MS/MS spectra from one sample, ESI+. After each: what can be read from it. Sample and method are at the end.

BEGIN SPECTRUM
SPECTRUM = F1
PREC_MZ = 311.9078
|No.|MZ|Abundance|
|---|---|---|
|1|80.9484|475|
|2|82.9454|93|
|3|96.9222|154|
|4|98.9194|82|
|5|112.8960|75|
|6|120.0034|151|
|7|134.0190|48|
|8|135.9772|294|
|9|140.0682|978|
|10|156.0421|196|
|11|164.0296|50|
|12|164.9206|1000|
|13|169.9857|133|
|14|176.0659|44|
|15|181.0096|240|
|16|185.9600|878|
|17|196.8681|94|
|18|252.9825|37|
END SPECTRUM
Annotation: Reads as inorganic or metal-containing ion. RT = 0.7 min

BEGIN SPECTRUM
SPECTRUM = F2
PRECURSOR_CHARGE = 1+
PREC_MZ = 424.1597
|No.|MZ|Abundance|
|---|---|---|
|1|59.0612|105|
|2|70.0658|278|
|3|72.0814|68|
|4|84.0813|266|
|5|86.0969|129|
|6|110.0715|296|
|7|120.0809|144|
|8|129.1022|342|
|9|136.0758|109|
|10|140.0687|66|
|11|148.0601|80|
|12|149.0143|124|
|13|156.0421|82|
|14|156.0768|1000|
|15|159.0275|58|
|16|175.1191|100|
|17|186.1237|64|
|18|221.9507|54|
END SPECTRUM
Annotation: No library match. Formula: undetermined. Low-mass fragments fit 156.0768 C6H10N3O2+, 129.1022 C6H13N2O+, 110.0715 C5H8N3+, 84.0813 C5H10N+, 70.0658 C4H8N+. Possible markers: 110.0715 (histidine immonium), 84.0813 (lysine or pipecolate immonium), 70.0658 (proline immonium). RT = 0.8 min

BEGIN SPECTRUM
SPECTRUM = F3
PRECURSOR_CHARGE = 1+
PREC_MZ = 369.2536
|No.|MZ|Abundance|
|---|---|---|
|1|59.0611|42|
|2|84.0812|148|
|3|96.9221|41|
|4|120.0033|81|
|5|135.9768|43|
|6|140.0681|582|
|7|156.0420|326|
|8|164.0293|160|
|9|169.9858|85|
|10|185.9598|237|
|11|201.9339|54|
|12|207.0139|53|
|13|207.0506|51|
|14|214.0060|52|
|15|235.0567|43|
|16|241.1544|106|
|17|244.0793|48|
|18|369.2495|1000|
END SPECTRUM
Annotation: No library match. Formula: undetermined. Low-mass fragments fit 84.0812 C5H10N+, 59.0611 C2H7N2+. Possible markers: 84.0812 (lysine or pipecolate immonium). RT = 0.8 min

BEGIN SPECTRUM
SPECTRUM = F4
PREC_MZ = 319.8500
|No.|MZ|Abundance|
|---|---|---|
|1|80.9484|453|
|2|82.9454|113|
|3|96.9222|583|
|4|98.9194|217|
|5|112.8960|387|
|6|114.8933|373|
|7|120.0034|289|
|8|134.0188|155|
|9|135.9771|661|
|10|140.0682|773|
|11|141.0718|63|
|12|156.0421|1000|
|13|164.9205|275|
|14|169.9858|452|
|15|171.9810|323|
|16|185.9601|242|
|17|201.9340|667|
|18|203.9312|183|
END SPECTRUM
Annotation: Reads as inorganic or metal-containing ion. RT = 0.7 min

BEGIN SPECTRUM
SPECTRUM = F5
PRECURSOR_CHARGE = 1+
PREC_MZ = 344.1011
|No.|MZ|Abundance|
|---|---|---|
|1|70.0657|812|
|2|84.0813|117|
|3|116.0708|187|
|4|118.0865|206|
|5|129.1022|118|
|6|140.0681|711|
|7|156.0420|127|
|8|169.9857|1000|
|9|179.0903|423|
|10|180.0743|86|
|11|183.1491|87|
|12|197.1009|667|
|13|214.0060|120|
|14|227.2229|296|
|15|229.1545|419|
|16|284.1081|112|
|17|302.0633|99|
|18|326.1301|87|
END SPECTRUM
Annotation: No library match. Formula: undetermined. Low-mass fragments fit 118.0865 C5H12NO2+, 116.0708 C5H10NO2+, 84.0813 C5H10N+, 70.0657 C4H8N+. Possible markers: 70.0657 (proline immonium). RT = 0.8 min

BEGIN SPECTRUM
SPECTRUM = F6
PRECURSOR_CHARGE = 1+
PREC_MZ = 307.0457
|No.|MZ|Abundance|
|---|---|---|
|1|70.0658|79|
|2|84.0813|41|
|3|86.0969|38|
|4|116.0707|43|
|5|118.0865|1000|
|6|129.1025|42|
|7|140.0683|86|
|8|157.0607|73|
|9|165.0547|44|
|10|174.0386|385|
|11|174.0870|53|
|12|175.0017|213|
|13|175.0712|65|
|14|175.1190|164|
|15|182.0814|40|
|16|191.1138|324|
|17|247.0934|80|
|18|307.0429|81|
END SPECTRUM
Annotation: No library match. Formula: undetermined. Low-mass fragments fit 157.0607 C6H9N2O3+, 70.0658 C4H8N+. RT = 0.8 min

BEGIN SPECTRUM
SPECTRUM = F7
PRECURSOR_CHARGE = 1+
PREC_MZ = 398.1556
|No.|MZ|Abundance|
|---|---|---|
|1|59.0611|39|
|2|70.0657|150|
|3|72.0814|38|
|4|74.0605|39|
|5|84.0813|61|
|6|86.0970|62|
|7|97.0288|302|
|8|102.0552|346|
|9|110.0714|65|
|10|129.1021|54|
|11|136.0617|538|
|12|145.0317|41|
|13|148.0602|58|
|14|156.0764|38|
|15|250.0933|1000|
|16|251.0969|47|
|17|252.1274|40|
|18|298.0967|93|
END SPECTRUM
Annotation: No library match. Formula: undetermined. Low-mass fragments fit 110.0714 C5H8N3+, 102.0552 C4H8NO2+, 97.0288 C5H5O2+, 86.0970 C5H12N+, 70.0657 C4H8N+. RT = 1.1 min

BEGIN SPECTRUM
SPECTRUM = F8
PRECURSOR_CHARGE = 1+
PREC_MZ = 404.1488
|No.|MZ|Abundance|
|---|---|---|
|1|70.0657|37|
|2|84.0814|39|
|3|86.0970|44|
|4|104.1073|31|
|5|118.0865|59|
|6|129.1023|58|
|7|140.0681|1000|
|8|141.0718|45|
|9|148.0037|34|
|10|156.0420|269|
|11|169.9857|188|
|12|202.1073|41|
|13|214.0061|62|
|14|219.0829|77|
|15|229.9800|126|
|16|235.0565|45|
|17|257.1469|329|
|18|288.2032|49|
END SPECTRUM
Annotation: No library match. Formula: undetermined. Low-mass fragments fit 129.1023 C6H13N2O+, 118.0865 C5H12NO2+. RT = 0.8 min

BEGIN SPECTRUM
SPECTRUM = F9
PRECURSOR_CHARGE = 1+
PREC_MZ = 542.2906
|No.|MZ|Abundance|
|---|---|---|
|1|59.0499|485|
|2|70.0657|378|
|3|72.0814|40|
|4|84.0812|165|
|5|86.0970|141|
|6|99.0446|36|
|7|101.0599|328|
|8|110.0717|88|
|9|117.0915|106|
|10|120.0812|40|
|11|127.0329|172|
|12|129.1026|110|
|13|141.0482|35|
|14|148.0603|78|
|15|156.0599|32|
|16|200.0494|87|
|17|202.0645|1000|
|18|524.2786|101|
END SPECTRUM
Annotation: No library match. Formula: undetermined. Low-mass fragments fit 101.0599 C5H9O2+, 86.0970 C5H12N+, 84.0812 C5H10N+, 70.0657 C4H8N+, 59.0499 C3H7O+. Possible markers: 84.0812 (lysine or pipecolate immonium), 70.0657 (proline immonium). RT = 1.2 min

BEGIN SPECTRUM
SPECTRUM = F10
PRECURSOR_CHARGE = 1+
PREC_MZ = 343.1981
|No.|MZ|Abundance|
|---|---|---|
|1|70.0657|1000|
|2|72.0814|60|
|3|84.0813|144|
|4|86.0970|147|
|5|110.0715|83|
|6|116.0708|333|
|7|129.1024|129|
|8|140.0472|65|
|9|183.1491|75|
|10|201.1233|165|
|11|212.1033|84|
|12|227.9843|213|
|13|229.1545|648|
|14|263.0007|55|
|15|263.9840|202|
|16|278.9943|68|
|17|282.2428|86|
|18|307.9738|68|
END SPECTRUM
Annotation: Best ion formula, uncertain: C15H27N4O5+. A better scan would help confirm this. RT = 0.9 min

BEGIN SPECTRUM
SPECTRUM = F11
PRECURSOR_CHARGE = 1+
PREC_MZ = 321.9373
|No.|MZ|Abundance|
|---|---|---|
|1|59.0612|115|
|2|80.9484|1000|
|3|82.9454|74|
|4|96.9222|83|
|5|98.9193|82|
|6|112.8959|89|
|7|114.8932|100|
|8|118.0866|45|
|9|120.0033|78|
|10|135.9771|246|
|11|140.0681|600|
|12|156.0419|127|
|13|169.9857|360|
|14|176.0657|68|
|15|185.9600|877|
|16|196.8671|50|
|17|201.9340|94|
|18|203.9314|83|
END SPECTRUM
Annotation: Reads as inorganic or metal-containing ion. RT = 0.6 min

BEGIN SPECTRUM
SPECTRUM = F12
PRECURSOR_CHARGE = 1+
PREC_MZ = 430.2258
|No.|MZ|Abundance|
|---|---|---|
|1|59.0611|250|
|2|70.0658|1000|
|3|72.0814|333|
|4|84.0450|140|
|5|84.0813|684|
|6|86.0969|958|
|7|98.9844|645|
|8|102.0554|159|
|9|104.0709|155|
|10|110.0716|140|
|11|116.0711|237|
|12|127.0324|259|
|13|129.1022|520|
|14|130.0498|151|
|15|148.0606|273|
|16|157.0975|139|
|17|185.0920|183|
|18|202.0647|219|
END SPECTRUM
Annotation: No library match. Formula: undetermined. Low-mass fragments fit 129.1022 C6H13N2O+, 86.0969 C5H12N+, 84.0813 C5H10N+, 72.0814 C4H10N+, 70.0658 C4H8N+. Possible markers: 86.0969 (leucine or isoleucine immonium), 84.0813 (lysine or pipecolate immonium), 70.0658 (proline immonium). RT = 1.2 min

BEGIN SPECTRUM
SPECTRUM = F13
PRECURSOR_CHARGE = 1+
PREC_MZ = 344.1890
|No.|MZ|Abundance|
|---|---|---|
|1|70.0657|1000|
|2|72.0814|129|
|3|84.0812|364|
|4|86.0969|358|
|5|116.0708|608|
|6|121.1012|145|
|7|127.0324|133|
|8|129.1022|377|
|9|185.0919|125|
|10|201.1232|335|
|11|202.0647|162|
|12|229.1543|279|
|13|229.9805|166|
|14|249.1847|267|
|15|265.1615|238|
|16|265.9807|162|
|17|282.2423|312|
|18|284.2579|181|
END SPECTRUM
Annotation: Best ion formula, uncertain: C17H30NO4S+. This spectrum alone may not be enough to confirm it. RT = 1.1 min

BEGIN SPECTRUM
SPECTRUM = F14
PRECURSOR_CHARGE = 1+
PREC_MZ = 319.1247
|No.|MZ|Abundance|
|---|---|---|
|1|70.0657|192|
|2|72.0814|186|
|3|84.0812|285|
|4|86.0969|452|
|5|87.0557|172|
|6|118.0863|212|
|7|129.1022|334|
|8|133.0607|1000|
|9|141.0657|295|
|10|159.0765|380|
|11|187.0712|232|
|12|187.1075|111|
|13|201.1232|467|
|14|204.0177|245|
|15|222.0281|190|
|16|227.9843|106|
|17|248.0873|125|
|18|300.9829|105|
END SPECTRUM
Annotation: Best ion formula, uncertain: C11H19N4O7+. RT = 1.0 min.
Possible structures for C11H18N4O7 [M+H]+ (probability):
  Ala-Asp-Asn, CC(N)C(=O)NC(CC(=O)O)C(=O)NC(CC(N)=O)C(=O)O, p=0.12
  Gly-Glu-Asn, NCC(=O)NC(CCC(=O)O)C(=O)NC(CC(N)=O)C(=O)O, p=0.07
  other, p=0.81

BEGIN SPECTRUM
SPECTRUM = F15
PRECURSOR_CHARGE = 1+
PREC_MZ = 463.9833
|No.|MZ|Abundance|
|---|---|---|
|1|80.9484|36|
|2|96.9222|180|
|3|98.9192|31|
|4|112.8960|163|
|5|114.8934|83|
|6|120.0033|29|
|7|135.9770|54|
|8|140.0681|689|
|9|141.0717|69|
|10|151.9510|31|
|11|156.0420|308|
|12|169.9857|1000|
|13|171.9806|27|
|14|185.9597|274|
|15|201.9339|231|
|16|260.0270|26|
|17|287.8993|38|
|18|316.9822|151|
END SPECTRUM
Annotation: Reads as inorganic or metal-containing ion. RT = 0.6 min

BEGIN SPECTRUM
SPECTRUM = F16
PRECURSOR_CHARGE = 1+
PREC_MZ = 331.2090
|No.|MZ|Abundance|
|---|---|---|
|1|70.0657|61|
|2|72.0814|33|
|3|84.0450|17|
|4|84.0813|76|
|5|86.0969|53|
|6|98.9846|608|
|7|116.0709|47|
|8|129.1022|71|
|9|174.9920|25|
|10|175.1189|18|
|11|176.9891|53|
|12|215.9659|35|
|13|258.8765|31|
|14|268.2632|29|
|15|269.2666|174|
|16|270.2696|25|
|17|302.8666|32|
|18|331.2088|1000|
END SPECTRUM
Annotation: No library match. Formula: undetermined. Low-mass fragments fit 129.1022 C6H13N2O+, 116.0709 C5H10NO2+, 86.0969 C5H12N+, 84.0813 C5H10N+, 70.0657 C4H8N+. RT = 1.1 min

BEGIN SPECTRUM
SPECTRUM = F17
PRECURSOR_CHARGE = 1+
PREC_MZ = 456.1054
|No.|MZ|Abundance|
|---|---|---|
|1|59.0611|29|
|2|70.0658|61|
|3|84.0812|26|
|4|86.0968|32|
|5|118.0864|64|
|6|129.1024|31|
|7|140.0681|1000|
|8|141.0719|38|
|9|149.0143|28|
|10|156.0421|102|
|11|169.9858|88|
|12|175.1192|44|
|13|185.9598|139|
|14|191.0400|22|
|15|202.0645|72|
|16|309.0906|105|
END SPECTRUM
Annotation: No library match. Formula: undetermined. Low-mass fragments fit 118.0864 C5H12NO2+, 70.0658 C4H8N+. RT = 0.8 min

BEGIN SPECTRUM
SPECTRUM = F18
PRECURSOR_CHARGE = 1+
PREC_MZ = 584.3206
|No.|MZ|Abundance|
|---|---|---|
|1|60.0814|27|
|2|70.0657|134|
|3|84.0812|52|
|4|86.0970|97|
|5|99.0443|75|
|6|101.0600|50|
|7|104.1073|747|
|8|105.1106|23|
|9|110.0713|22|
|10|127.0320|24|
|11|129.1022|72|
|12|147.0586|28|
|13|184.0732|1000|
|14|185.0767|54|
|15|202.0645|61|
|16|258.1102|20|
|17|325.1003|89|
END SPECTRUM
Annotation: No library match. Formula: undetermined. Low-mass fragments fit 104.1073 C5H14NO+, 99.0443 C5H7O2+, 86.0970 C5H12N+, 84.0812 C5H10N+, 70.0657 C4H8N+. Possible markers: 104.1073 (choline). RT = 1.2 min

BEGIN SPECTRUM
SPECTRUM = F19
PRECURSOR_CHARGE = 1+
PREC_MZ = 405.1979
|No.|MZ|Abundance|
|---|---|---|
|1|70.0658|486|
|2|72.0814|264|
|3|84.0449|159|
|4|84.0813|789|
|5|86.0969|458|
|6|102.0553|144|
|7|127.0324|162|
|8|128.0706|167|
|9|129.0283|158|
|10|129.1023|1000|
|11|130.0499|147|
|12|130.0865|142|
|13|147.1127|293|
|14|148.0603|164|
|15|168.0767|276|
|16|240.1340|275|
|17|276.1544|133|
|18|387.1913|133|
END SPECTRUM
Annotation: Likely formula C16H28N4O8 ([M+H]+, ion C16H29N4O8+). RT = 1.0 min

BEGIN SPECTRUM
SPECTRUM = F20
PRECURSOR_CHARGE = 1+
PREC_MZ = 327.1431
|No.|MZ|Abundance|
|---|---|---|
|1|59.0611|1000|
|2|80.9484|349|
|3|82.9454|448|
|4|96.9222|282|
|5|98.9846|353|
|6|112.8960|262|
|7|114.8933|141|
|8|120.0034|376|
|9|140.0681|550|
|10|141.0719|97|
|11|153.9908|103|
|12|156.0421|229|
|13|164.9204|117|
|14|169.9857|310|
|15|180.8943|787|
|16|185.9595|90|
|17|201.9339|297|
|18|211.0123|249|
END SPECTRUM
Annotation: Best ion formula, uncertain: C16H23O7+. This spectrum alone may not be enough to confirm it. Some main peaks are unassigned, so the spectrum may be mixed. RT = 0.7 min

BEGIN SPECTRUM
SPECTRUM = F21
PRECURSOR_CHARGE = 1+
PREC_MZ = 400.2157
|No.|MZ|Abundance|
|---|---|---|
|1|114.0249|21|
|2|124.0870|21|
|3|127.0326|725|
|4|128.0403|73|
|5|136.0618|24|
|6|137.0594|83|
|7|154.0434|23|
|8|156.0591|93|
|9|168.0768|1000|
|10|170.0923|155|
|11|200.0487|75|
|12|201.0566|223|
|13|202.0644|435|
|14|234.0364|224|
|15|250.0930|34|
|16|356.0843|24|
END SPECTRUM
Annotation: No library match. Formula: undetermined. Low-mass fragments fit 170.0923 C7H12N3O2+, 168.0768 C7H10N3O2+. RT = 1.3 min

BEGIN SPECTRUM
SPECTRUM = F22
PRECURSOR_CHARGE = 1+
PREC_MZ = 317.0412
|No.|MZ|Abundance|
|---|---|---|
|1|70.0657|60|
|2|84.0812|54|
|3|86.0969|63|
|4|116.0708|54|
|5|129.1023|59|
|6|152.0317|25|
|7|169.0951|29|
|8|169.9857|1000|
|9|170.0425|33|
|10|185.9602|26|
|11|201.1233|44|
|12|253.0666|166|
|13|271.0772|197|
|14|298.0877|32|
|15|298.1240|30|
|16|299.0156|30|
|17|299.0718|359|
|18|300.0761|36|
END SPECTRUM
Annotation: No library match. Formula: undetermined. Low-mass fragments fit 116.0708 C5H10NO2+, 86.0969 C5H12N+, 84.0812 C5H10N+, 70.0657 C4H8N+. RT = 0.8 min

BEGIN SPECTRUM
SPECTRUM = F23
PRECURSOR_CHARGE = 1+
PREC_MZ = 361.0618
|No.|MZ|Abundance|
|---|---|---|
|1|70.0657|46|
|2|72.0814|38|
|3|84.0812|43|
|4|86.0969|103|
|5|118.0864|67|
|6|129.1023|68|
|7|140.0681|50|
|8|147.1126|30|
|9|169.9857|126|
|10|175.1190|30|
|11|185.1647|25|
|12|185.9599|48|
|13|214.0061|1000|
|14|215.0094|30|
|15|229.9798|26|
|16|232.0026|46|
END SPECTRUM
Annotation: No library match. Formula: undetermined. Low-mass fragments fit 129.1023 C6H13N2O+, 118.0864 C5H12NO2+, 86.0969 C5H12N+. RT = 0.8 min

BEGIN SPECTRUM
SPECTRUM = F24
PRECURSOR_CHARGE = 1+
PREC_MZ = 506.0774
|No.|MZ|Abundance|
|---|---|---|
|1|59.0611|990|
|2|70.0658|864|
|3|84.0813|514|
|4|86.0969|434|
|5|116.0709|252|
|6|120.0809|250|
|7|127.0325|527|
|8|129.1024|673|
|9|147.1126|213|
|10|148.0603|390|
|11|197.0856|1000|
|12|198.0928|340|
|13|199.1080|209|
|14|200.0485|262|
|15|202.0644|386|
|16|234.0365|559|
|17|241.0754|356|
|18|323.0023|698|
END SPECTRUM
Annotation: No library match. Formula: undetermined. Low-mass fragments fit 129.1024 C6H13N2O+, 86.0969 C5H12N+, 84.0813 C5H10N+, 70.0658 C4H8N+, 59.0611 C2H7N2+. Possible markers: 86.0969 (leucine or isoleucine immonium), 84.0813 (lysine or pipecolate immonium), 70.0658 (proline immonium). RT = 1.0 min

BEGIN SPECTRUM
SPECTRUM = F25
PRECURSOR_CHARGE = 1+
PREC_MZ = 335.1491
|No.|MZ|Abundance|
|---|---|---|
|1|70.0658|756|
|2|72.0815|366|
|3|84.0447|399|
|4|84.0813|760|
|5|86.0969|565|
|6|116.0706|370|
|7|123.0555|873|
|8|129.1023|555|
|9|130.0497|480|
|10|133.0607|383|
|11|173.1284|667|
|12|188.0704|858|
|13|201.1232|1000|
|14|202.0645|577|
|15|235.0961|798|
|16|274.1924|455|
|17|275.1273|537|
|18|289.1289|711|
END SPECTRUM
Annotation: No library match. Formula: undetermined. Low-mass fragments fit 129.1023 C6H13N2O+, 123.0555 C6H7N2O+, 86.0969 C5H12N+, 84.0813 C5H10N+, 70.0658 C4H8N+. Possible markers: 86.0969 (leucine or isoleucine immonium), 84.0813 (lysine or pipecolate immonium), 70.0658 (proline immonium). RT = 1.3 min

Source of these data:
Organism or sample type: Bathymodiolus azoricus
Acquired on: Q Exactive
Preparation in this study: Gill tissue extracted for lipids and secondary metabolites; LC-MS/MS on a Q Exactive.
Material: gill tissue
Study: Bathymodiolus comp
MassIVE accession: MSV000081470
